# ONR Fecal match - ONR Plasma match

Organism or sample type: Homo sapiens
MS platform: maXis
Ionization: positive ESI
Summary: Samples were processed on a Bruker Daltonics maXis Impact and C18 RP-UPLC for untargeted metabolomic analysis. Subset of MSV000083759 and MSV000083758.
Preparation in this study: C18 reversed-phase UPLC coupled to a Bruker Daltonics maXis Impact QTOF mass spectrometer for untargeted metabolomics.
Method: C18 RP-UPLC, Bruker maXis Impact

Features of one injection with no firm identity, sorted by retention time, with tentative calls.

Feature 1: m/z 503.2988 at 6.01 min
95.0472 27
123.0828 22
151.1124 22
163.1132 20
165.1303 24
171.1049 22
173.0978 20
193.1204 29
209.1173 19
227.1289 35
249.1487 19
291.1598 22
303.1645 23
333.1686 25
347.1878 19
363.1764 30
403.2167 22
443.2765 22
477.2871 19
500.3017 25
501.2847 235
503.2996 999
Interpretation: Tentative composition C27H44NaO7+.

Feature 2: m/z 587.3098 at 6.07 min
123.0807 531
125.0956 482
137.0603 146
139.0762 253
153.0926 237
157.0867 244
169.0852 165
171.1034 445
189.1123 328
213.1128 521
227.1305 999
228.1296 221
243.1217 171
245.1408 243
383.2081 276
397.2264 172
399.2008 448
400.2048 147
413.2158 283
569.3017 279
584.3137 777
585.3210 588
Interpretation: Mass differences fit H2O to 569.3017.

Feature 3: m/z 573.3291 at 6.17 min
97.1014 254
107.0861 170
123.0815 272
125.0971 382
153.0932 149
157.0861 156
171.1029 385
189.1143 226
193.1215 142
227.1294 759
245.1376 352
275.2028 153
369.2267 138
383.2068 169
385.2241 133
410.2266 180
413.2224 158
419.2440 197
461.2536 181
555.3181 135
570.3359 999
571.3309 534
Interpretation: Mass differences fit H2O to 555.3181. Small ions: 107.0861 C8H11+, 97.1014 C7H13+.

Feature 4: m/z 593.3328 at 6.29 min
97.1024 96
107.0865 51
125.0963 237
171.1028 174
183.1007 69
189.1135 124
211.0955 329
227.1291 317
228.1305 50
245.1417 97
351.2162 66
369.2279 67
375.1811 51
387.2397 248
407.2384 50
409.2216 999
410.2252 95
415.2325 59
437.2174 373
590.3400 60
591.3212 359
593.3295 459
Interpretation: Small ions: 107.0865 C8H11+, 97.1024 C7H13+.

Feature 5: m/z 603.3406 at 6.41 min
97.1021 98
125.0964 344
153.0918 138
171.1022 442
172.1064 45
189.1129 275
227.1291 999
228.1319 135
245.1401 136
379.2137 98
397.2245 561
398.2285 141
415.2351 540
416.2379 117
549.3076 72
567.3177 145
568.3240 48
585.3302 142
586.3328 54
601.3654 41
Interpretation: Tentative composition C30H51O12+.
Peak assignments: 585.3302 = C30H49O11+ loss of H2O; 567.3177 = C30H47O10+ loss of 2 H2O; 549.3076 = C30H45O9+ loss of 3 H2O; 415.2351 = C21H35O8+; 397.2245 = C21H33O7+; 379.2137 = C21H31O6+; 245.1401 = C12H21O5+; 227.1291 = C12H19O4+; 189.1129 = C9H17O4+; 171.1022 = C9H15O3+; 153.0918 = C9H13O2+; 97.1021 = C7H13+

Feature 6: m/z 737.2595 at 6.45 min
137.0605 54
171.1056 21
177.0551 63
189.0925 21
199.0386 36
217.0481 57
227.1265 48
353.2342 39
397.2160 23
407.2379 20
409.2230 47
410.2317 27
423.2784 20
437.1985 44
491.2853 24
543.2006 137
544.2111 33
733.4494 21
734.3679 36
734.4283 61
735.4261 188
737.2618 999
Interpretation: Tentative composition C40H42NaO12+.
Candidates for C40H42O12 [M+Na]+, with the chance of each: 43% COc1cc(C=CC(=O)OCC(Cc2ccc(O)c(OC)c2)C(COC(=O)C=Cc2ccc(O)c(OC)c2)Cc2ccc(O)c(OC)c2)ccc1O; 57% something else
Peak assignments: 737.2618 = C40H42NaO12+ precursor; 353.2342 = C20H33O5+; 227.1265 = C10H20NaO4+; 217.0481 = C10H10NaO4+; 189.0925 = C12H13O2+; 177.0551 = C10H9O3+; 137.0605 = C8H9O2+

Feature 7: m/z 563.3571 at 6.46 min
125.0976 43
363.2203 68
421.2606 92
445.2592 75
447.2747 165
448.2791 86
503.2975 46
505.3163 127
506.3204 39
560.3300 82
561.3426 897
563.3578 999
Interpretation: Tentative formulas, best first: C30H52NaO8+, score 0.23.

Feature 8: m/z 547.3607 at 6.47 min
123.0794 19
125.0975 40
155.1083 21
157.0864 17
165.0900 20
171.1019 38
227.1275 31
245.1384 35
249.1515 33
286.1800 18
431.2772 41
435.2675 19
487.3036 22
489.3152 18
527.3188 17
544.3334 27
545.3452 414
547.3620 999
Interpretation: Tentative composition C30H52NaO7+.

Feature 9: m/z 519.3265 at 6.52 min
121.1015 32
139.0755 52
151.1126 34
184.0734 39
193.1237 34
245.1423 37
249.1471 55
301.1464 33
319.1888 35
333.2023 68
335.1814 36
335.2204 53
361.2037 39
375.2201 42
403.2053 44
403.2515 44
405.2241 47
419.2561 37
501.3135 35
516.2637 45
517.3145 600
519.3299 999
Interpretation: Small ions: 121.1015 C9H13+.

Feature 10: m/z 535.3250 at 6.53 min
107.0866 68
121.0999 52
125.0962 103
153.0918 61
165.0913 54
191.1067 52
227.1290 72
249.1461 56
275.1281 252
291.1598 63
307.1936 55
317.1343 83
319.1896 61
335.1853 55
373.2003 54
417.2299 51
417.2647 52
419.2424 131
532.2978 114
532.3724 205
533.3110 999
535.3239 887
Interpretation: Small ions: 107.0866 C8H11+. Tentative formulas, best first: C28H48NaO8+, score 0.12.

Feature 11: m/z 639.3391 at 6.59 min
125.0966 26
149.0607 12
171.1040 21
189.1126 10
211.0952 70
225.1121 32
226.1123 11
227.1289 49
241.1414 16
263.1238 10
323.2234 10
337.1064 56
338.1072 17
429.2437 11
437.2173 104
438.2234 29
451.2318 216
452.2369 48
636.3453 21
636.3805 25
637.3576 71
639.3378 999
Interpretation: Tentative composition C31H52NaO12+.
Peak assignments: 639.3378 = C31H52NaO12+ precursor; 323.2234 = C19H31O4+; 241.1414 = C11H22NaO4+; 227.1289 = C12H19O4+; 211.0952 = C9H16NaO4+; 189.1126 = C9H17O4+; 149.0607 = C9H9O2+

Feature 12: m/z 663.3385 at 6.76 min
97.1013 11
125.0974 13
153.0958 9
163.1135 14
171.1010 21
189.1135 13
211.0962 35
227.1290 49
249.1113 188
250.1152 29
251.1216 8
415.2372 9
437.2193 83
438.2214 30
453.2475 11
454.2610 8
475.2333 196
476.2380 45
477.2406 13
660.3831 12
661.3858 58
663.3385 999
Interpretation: Small ions: 163.1135 C11H15O+, 97.1013 C7H13+.

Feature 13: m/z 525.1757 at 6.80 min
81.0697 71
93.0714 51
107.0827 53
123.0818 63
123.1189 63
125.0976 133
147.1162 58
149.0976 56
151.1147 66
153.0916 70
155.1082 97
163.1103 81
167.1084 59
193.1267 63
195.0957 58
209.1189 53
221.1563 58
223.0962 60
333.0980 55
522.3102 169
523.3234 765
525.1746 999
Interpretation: Small ions: 155.1082 C9H15O2+, 149.0976 C10H13O+, 123.0818 C8H11O+, 93.0714 C7H9+.

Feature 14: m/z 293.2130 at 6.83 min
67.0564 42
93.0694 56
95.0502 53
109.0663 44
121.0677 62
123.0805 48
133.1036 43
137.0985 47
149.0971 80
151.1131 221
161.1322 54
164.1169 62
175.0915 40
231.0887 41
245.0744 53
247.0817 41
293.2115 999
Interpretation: Tentative composition C18H29O3+.
Peak assignments: 293.2115 = C18H29O3+ precursor; 161.1322 = C12H17+; 151.1131 = C10H15O+; 149.0971 = C10H13O+; 123.0805 = C8H11O+; 109.0663 = C7H9O+; 95.0502 = C6H7O+; 93.0694 = C7H9+

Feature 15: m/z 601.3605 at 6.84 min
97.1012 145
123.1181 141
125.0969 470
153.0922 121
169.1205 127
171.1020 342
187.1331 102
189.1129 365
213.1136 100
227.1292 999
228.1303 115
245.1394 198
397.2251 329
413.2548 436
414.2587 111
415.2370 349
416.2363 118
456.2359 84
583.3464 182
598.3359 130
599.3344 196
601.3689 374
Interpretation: Small ions: 123.1181 C9H15+, 97.1012 C7H13+. Tentative formulas, best first: C32H49N4O7+, score 0.10.

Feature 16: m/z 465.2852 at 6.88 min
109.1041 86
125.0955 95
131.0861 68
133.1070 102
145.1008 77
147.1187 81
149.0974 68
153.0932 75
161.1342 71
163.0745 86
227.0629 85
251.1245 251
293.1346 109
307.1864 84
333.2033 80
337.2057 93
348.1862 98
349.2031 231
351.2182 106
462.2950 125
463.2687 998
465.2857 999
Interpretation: Tentative composition C26H41O7+.

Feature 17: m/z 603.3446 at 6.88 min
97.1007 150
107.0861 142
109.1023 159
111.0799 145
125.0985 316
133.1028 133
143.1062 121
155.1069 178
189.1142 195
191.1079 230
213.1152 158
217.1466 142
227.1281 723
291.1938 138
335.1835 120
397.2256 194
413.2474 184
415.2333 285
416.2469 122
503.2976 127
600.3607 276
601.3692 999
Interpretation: Small ions: 133.1028 C10H13+, 109.1023 C8H13+, 107.0861 C8H11+, 97.1007 C7H13+.

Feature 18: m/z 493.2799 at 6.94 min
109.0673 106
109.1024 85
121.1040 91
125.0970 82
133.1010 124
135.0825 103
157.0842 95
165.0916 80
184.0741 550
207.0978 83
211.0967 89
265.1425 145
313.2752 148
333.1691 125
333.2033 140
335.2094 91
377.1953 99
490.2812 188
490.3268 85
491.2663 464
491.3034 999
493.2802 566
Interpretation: Small ions: 109.1024 C8H13+.

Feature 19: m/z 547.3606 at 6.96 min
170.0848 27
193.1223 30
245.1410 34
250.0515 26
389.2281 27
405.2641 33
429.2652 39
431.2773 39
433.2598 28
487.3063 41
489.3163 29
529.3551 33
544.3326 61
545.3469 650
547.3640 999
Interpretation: Tentative composition C30H52NaO7+. A better scan would help confirm this.

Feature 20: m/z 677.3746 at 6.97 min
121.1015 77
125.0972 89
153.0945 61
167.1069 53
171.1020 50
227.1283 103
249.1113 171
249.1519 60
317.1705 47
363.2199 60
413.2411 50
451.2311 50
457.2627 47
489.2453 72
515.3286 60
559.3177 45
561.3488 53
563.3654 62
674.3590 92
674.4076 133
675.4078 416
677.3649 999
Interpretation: Small ions: 121.1015 C9H13+.

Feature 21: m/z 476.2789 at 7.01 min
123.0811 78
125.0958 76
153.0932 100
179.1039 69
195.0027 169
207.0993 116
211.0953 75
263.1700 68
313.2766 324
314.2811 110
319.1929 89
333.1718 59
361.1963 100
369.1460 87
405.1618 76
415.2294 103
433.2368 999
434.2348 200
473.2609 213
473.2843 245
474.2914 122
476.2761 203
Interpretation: A weak lead: LPE 16:0, C21H44NO7P, [M+Na]+.
Peak assignments: 476.2761 = C21H44NNaO7P+ precursor; 433.2368 = C19H39NaO7P+ loss of C2H5N; 319.1929 = C19H27O4+; 313.2766 = C19H37O3+; 211.0953 = C9H16NaO4+; 195.0027 = C3H9NaO6P+; 179.1039 = C9H16NaO2+; 123.0811 = C8H11O+

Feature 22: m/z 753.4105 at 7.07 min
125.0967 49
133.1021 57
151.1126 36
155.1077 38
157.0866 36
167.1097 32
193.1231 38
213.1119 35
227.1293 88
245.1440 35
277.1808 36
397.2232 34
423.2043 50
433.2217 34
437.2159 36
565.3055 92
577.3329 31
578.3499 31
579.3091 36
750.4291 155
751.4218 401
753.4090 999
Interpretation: Small ions: 133.1021 C10H13+.
